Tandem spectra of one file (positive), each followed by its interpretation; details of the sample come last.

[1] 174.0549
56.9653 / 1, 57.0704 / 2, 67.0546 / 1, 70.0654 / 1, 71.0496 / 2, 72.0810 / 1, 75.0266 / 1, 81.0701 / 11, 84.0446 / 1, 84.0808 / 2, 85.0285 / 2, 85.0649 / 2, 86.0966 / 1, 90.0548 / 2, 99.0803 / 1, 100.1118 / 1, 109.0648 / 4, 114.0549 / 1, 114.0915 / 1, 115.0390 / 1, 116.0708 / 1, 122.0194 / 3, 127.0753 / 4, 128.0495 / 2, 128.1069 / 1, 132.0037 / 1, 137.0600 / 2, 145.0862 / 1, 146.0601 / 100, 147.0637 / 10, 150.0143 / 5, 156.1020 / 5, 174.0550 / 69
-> Ion formula probably C10H8NO2+. Possibly formed in the source. RT = 76 s.
Peaks:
- 146.0601 = C9H8NO+
- 174.0550 = C10H8NO2+ precursor

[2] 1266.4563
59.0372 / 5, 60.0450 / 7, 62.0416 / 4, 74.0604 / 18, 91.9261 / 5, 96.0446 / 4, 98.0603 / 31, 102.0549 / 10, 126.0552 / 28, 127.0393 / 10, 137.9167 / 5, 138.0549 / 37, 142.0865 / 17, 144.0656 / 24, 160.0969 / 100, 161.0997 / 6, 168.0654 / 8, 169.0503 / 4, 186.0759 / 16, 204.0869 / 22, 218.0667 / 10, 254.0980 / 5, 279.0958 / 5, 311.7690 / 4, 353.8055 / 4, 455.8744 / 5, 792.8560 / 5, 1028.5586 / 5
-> By mass alone: 144.0656 C6H10NO3+, 102.0549 C4H8NO2+, 74.0604 C3H8NO+, 60.0450 C2H6NO+. No formula scored well. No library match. RT = 81 s

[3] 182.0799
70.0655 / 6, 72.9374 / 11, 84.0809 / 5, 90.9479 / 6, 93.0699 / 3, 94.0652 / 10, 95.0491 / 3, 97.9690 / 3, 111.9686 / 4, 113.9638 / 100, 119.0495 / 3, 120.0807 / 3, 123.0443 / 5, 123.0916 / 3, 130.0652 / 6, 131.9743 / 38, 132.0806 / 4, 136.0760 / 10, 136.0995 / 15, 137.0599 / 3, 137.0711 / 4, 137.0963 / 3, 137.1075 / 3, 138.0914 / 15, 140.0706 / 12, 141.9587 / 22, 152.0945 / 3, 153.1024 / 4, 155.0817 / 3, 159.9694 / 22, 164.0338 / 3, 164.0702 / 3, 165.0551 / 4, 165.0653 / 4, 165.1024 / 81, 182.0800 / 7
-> Ion formula probably C9H12NO3+. This scan alone may not settle the call. Much of the strong signal is not assigned to this ion. RT = 46 s

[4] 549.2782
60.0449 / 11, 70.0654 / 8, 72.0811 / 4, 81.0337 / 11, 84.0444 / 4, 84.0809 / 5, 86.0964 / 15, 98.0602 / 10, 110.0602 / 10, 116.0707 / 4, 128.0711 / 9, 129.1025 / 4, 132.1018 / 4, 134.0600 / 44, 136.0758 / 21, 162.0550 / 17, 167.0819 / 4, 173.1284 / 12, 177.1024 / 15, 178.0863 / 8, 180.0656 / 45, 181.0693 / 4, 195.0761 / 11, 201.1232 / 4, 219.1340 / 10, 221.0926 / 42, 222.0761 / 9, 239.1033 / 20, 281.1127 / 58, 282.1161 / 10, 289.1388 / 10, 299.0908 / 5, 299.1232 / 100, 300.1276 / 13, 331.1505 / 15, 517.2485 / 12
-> By mass alone: 86.0964 C5H12N+, 70.0654 C4H8N+, 60.0449 C2H6NO+. Commonly read as 86.0964 (leucine or isoleucine immonium), though other structures fit. No formula scored well. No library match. RT = 76 s

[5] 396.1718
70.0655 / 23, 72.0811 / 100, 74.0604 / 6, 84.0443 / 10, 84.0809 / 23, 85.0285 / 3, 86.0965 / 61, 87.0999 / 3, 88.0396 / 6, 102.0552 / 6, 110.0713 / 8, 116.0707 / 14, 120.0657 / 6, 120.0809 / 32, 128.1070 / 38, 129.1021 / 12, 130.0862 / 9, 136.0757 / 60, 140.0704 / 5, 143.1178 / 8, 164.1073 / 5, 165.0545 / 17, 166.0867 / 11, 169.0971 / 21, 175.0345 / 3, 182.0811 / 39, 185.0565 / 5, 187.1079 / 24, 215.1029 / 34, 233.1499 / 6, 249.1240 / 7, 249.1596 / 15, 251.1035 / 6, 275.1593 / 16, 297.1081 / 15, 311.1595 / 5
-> By mass alone: 120.0809 C8H10N+, 120.0657 C4H10NO3+, 116.0707 C5H10NO2+, 102.0552 C4H8NO2+, 88.0396 C3H6NO2+, 86.0965 C5H12N+, 84.0809 C5H10N+, 84.0443 C4H6NO+, 74.0604 C3H8NO+, 72.0811 C4H10N+, 70.0655 C4H8N+. Commonly read as 120.0809 (phenylalanine immonium), 86.0965 (leucine or isoleucine immonium), 84.0809 (lysine or pipecolate immonium), though other structures fit. No formula scored well. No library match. RT = 79 s

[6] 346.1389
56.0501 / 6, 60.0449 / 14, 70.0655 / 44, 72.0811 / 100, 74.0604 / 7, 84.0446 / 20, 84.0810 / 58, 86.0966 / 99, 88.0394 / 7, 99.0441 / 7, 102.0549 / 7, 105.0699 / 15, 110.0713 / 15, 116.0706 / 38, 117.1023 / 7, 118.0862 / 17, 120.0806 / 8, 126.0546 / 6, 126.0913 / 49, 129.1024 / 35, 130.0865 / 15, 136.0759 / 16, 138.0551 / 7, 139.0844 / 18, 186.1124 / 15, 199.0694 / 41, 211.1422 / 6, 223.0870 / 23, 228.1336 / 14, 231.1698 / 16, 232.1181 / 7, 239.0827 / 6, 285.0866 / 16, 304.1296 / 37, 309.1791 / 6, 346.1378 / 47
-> Ion formula probably C15H21N3NaO5+. Another ion of the same compound would help confirm this. RT = 73 s.
Peaks:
- 56.0501 = C3H6N+
- 60.0449 = C2H6NO+
- 70.0655 = C4H8N+
- 72.0811 = C4H10N+
- 74.0604 = C3H8NO+
- 84.0446 = C4H6NO+
- 84.0810 = C5H10N+
- 86.0966 = C5H12N+
- 88.0394 = C3H6NO2+
- 99.0441 = C5H7O2+
- 102.0549 = C4H8NO2+
- 105.0699 = C8H9+
- 110.0713 = C5H8N3+
- 116.0706 = C5H10NO2+
- 117.1023 = C5H13N2O+
- 118.0862 = C5H12NO2+
- 120.0806 = C8H10N+
- 126.0546 = C6H8NO2+
- 126.0913 = C7H12NO+
- 129.1024 = C6H13N2O+
- 130.0865 = C6H12NO2+
- 136.0759 = C8H10NO+
- 138.0551 = C7H8NO2+
- 139.0844 = C5H12N2NaO+
- 186.1124 = C9H16NO3+
- 199.0694 = C6H12N2NaO4+
- 223.0870 = C14H11N2O+
- 232.1181 = C10H18NO5+
- 239.0827 = C14H11N2O2+
- 285.0866 = C13H14N2NaO4+
- 304.1296 = C15H18N3O4+
- 346.1378 = C15H21N3NaO5+ precursor

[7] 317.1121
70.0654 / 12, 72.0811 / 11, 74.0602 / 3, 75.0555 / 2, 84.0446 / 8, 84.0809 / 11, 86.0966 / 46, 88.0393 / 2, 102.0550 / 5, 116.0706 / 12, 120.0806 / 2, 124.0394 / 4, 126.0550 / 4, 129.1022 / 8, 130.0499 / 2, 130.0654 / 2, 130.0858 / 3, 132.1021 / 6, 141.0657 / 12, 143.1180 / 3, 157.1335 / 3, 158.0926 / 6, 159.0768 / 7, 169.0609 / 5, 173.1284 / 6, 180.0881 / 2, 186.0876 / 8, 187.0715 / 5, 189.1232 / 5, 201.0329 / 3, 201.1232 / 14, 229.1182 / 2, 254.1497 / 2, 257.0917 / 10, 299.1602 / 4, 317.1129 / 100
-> Precursor loses C2H4O2 to 257.0917. By mass alone: 130.0654 C9H8N+, 130.0499 C5H8NO3+, 116.0706 C5H10NO2+, 102.0550 C4H8NO2+, 88.0393 C3H6NO2+, 86.0966 C5H12N+, 84.0809 C5H10N+, 84.0446 C4H6NO+, 75.0555 C2H7N2O+, 74.0602 C3H8NO+, 72.0811 C4H10N+, 70.0654 C4H8N+. Commonly read as 86.0966 (leucine or isoleucine immonium), 84.0809 (lysine or pipecolate immonium), 84.0446 (glutamate or glutamine fragment), though other structures fit. No formula scored well. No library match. RT = 45 s

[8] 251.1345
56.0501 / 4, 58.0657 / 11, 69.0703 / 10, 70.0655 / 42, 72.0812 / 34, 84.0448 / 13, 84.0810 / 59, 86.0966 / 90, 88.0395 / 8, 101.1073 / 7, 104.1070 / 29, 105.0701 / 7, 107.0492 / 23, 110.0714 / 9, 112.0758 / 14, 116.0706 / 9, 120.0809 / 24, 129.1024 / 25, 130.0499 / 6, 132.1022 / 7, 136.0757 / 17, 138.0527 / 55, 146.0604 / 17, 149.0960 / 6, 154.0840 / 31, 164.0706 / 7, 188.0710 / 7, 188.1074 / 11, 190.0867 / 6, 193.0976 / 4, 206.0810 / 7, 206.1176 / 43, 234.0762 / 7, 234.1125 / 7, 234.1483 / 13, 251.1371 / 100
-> C11H20N2NaO3+; most likely C11H20N2O3 as [M+Na]+. No structure assigned. This scan alone may not settle the call. RT = 57 s.
Peaks:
- 56.0501 = C3H6N+
- 58.0657 = C3H8N+
- 69.0703 = C5H9+
- 70.0655 = C4H8N+
- 72.0812 = C4H10N+
- 84.0448 = C4H6NO+
- 84.0810 = C5H10N+
- 86.0966 = C5H12N+
- 88.0395 = C3H6NO2+
- 101.1073 = C5H13N2+
- 104.1070 = C5H14NO+
- 105.0701 = C8H9+
- 107.0492 = C7H7O+
- 112.0758 = C6H10NO+
- 116.0706 = C5H10NO2+
- 120.0809 = C8H10N+
- 129.1024 = C6H13N2O+
- 130.0499 = C5H8NO3+
- 132.1022 = C6H14NO2+
- 136.0757 = C8H10NO+
- 138.0527 = C5H9NNaO2+
- 146.0604 = C9H8NO+
- 149.0960 = C10H13O+
- 154.0840 = C6H13NNaO2+
- 164.0706 = C9H10NO2+
- 251.1371 = C11H20N2NaO3+ precursor

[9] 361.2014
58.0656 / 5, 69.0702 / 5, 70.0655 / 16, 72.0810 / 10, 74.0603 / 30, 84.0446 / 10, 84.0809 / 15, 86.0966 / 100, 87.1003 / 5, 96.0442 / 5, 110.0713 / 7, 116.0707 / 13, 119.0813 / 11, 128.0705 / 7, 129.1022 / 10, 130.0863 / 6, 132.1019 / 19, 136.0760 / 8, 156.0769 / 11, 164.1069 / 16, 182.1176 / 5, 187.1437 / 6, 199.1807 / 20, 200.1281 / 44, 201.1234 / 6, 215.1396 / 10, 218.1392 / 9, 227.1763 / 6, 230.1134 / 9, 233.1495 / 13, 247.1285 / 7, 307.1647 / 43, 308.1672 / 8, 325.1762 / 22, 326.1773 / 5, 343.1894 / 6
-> By mass alone: 119.0813 C4H11N2O2+, 116.0707 C5H10NO2+, 86.0966 C5H12N+, 84.0809 C5H10N+, 84.0446 C4H6NO+, 74.0603 C3H8NO+, 72.0810 C4H10N+, 70.0655 C4H8N+, 69.0702 C5H9+, 58.0656 C3H8N+. Commonly read as 86.0966 (leucine or isoleucine immonium), 70.0655 (proline immonium), though other structures fit. No formula scored well. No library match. RT = 61 s

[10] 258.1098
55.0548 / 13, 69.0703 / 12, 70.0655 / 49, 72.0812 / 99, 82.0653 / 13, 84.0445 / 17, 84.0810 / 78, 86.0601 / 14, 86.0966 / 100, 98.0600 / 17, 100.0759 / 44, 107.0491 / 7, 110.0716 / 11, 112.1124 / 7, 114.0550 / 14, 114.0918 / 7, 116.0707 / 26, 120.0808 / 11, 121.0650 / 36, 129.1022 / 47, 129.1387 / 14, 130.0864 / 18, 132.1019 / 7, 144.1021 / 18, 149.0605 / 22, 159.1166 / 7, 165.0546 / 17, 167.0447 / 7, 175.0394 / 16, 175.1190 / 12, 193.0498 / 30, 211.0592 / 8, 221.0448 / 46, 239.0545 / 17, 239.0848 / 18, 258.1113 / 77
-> Tentatively 2-(3-oxobutylamino)-3-phenylpropanoic acid, CC(=O)CCNC(Cc1ccccc1)C(=O)O (C13H17NO3, [M+Na]+). Another ion of the same compound would help confirm this. RT = 63 s.
Peaks:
- 55.0548 = C4H7+
- 69.0703 = C5H9+
- 70.0655 = C4H8N+
- 72.0812 = C4H10N+
- 82.0653 = C5H8N+
- 84.0445 = C4H6NO+
- 84.0810 = C5H10N+
- 86.0601 = C4H8NO+
- 86.0966 = C5H12N+
- 98.0600 = C5H8NO+
- 100.0759 = C5H10NO+
- 107.0491 = C7H7O+
- 112.1124 = C7H14N+
- 114.0550 = C5H8NO2+
- 114.0918 = C6H12NO+
- 116.0707 = C5H10NO2+
- 120.0808 = C8H10N+
- 121.0650 = C8H9O+
- 130.0864 = C6H12NO2+
- 132.1019 = C6H14NO2+
- 144.1021 = C7H14NO2+
- 149.0605 = C9H9O2+
- 159.1166 = C12H15+
- 165.0546 = C9H9O3+
- 175.0394 = C10H7O3+
- 258.1113 = C13H17NNaO3+ precursor

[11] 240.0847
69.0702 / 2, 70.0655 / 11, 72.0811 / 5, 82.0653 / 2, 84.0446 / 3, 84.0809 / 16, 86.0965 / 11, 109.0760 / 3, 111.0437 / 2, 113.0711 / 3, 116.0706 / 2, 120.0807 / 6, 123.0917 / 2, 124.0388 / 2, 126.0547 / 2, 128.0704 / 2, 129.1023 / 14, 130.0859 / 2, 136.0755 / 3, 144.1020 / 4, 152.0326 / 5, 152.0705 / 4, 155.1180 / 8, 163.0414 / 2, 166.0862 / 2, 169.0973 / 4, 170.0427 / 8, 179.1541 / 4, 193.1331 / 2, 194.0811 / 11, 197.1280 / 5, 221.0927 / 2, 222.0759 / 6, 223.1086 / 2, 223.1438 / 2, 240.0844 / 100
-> By mass alone: 120.0807 C8H10N+, 116.0706 C5H10NO2+, 109.0760 C6H9N2+, 86.0965 C5H12N+, 84.0809 C5H10N+, 84.0446 C4H6NO+, 82.0653 C5H8N+, 72.0811 C4H10N+, 70.0655 C4H8N+, 69.0702 C5H9+. Commonly read as 120.0807 (phenylalanine immonium), 86.0965 (leucine or isoleucine immonium), 84.0809 (lysine or pipecolate immonium), though other structures fit. No formula scored well. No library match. RT = 43 s

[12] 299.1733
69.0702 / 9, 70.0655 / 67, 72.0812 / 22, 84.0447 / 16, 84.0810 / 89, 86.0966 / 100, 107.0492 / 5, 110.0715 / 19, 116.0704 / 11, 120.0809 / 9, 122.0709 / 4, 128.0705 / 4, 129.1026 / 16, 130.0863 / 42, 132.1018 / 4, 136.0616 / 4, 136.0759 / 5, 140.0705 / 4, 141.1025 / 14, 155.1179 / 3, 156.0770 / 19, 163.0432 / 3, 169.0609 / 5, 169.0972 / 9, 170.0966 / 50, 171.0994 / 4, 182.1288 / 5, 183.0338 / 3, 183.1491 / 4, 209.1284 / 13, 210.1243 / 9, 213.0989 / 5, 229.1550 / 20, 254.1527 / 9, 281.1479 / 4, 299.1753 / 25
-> Ion formula probably C18H23N2O2+. RT = 74 s.
Peaks:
- 69.0702 = C5H9+
- 70.0655 = C4H8N+
- 72.0812 = C4H10N+
- 84.0447 = C4H6NO+
- 84.0810 = C5H10N+
- 86.0966 = C5H12N+
- 107.0492 = C7H7O+
- 116.0704 = C5H10NO2+
- 120.0809 = C8H10N+
- 129.1026 = C6H13N2O+
- 130.0863 = C6H12NO2+
- 136.0759 = C8H10NO+
- 140.0705 = C7H10NO2+
- 141.1025 = C7H13N2O+
- 169.0972 = C8H13N2O2+
- 170.0966 = C12H12N+
- 209.1284 = C11H17N2O2+
- 254.1527 = C17H20NO+
- 299.1753 = C18H23N2O2+ precursor

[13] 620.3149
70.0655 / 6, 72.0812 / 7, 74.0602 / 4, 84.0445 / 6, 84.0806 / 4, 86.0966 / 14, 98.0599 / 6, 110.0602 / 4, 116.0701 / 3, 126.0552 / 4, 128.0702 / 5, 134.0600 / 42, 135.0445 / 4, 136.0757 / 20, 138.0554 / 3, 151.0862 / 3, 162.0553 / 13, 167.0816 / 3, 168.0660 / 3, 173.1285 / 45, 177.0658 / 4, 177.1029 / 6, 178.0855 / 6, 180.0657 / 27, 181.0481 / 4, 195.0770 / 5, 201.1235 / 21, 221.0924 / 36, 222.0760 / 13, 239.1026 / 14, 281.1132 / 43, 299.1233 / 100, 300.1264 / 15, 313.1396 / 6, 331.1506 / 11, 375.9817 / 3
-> By mass alone: 86.0966 C5H12N+, 84.0445 C4H6NO+, 72.0812 C4H10N+, 70.0655 C4H8N+. No formula scored well. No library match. RT = 71 s

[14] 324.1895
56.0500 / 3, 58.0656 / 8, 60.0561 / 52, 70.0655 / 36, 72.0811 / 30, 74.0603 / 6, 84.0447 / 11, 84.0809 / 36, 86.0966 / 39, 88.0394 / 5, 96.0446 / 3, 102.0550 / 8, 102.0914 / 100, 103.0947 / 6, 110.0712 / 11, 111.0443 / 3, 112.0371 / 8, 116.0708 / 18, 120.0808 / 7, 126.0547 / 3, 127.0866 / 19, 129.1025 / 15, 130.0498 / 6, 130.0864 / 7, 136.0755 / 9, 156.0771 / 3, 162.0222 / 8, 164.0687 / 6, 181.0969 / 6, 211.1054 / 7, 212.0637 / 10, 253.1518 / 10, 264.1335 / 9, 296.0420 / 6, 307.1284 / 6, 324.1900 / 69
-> C14H27N3NaO4+; most likely C14H27N3O4 as [M+Na]+. No structure assigned. RT = 47 s.
Peaks:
- 58.0656 = C3H8N+
- 70.0655 = C4H8N+
- 72.0811 = C4H10N+
- 74.0603 = C3H8NO+
- 84.0447 = C4H6NO+
- 84.0809 = C5H10N+
- 86.0966 = C5H12N+
- 88.0394 = C3H6NO2+
- 102.0550 = C4H8NO2+
- 102.0914 = C5H12NO+
- 110.0712 = C5H8N3+
- 112.0371 = C3H7NNaO2+
- 116.0708 = C5H10NO2+
- 120.0808 = C8H10N+
- 127.0866 = C6H11N2O+
- 129.1025 = C6H13N2O+
- 130.0498 = C5H8NO3+
- 130.0864 = C6H12NO2+
- 136.0755 = C8H10NO+
- 164.0687 = C7H11NNaO2+
- 181.0969 = C9H13N2O2+
- 211.1054 = C8H16N2NaO3+
- 212.0637 = C6H11N3NaO4+
- 253.1518 = C11H22N2NaO3+
- 324.1900 = C14H27N3NaO4+ precursor

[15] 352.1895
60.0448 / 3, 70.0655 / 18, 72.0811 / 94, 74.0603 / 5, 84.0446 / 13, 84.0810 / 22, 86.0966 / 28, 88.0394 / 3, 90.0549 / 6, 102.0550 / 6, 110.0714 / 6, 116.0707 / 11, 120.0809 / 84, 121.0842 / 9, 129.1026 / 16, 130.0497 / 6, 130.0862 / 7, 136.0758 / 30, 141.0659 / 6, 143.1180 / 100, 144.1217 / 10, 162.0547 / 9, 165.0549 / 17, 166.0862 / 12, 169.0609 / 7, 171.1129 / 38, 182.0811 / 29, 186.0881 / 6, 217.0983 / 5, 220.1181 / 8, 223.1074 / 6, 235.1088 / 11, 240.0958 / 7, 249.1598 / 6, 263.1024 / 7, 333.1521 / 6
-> C17H26N3O5+; most likely C17H25N3O5 as [M+H]+. No structure assigned. RT = 72 s.
Peaks:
- 70.0655 = C4H8N+
- 72.0811 = C4H10N+
- 74.0603 = C3H8NO+
- 84.0446 = C4H6NO+
- 84.0810 = C5H10N+
- 86.0966 = C5H12N+
- 90.0549 = C3H8NO2+
- 102.0550 = C4H8NO2+
- 110.0714 = C5H8N3+
- 116.0707 = C5H10NO2+
- 120.0809 = C8H10N+
- 129.1026 = C6H13N2O+
- 130.0497 = C5H8NO3+
- 130.0862 = C6H12NO2+
- 136.0758 = C8H10NO+
- 141.0659 = C6H9N2O2+
- 143.1180 = C7H15N2O+
- 162.0547 = C9H8NO2+
- 165.0549 = C9H9O3+
- 166.0862 = C9H12NO2+
- 169.0609 = C7H9N2O3+
- 171.1129 = C8H15N2O2+
- 182.0811 = C9H12NO3+
- 186.0881 = C7H12N3O3+
- 217.0983 = C12H13N2O2+
- 220.1181 = C9H18NO5+
- 223.1074 = C11H15N2O3+
- 235.1088 = C12H15N2O3+
- 249.1598 = C14H21N2O2+
- 263.1024 = C13H15N2O4+

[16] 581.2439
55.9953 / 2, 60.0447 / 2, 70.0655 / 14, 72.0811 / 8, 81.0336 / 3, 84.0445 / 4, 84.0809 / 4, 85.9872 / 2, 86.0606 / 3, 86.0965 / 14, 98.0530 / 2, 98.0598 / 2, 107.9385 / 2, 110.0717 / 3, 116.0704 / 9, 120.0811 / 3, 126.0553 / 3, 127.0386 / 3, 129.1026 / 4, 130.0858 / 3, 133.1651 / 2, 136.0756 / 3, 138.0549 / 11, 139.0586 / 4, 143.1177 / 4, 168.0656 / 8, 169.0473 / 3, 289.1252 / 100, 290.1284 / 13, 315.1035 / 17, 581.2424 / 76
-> By mass alone: 116.0704 C5H10NO2+, 86.0965 C5H12N+, 72.0811 C4H10N+, 70.0655 C4H8N+. No formula scored well. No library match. RT = 83 s

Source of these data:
Species: Mus musculus
MS platform: Q Exactive
Study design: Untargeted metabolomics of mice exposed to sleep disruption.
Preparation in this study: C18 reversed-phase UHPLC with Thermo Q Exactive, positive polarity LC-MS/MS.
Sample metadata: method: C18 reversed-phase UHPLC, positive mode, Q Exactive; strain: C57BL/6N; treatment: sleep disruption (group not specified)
Project: ONR MouseStudy
Tags: Sleep disruption
